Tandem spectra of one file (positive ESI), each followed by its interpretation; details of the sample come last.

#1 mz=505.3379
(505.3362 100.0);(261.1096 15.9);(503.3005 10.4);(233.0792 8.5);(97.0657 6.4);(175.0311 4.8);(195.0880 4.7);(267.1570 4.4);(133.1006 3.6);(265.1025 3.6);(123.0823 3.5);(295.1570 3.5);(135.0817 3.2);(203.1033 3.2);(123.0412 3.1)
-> By mass alone: 133.1006 C10H13+, 97.0657 C6H9O+. Retention time: 4.9 min.

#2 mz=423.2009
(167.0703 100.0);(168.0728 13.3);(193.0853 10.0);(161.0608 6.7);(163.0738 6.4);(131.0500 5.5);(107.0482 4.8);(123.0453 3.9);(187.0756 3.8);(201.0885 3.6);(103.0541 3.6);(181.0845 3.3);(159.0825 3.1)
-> Tentatively 5,5'-Dimethoxysecoisolariciresinol, COc1cc(CC(CO)C(CO)Cc2cc(OC)c(O)c(OC)c2)cc(OC)c1O (C22H30O8, [M+H]+). Class: Dibenzylbutane lignans. Retention time: 3.5 min.
Fragment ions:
  m/z 107.0482 C7H7O+
  m/z 131.0500 C9H7O+
  m/z 167.0703 C9H11O3+
  m/z 193.0853 C11H13O3+
Structure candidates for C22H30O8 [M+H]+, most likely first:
  5,5'-Dimethoxysecoisolariciresinol, COc1cc(CC(CO)C(CO)Cc2cc(OC)c(O)c(OC)c2)cc(OC)c1O: 0.53
  COc1cc(CC(O)C(O)CC(O)CCc2cc(OC)c(O)c(OC)c2)ccc1O: 0.04
  none of these: 0.43

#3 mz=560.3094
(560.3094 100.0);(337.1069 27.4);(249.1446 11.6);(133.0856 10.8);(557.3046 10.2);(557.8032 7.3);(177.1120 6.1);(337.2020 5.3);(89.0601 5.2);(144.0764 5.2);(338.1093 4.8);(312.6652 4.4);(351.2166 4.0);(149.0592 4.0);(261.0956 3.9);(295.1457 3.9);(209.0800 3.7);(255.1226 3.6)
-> By mass alone: 144.0764 C5H10N3O2+, 89.0601 C4H9O2+. Commonly read as 89.0601 (polyethylene glycol unit), though other structures fit. Retention time: 4.0 min.

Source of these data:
Organism or sample type: Homo sapiens
Mass spectrometer: maXis
Study design: Preterm infants born to mothers with or without a history of asthma were followed in the NICU. Stool (FS) and breast milk feed (BMS) samples were profiled by untargeted LC-MS/MS to compare metabolomes between maternal asthma and control groups over the first weeks of life.
Material: infant stool
Clinical group: preterm infant
Method: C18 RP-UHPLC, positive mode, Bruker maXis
Study: CMI - IPH - The Association Between Milk Feedings in the Preterm Population
Keywords: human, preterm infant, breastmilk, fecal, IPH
